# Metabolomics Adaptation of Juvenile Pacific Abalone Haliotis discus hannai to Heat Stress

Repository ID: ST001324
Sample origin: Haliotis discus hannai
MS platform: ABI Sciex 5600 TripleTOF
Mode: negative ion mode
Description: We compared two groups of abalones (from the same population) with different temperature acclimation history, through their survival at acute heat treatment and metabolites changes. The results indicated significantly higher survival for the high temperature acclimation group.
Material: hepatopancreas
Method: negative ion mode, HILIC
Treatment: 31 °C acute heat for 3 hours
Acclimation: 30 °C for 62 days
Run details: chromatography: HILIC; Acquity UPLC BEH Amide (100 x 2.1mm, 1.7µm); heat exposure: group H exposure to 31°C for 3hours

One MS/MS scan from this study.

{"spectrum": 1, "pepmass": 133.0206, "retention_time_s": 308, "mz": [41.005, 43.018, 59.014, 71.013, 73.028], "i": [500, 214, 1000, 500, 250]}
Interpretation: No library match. No confident formula. Small ions: 71.013 C3H3O2-, 59.014 C2H3O2-, 41.005 C2HO-.
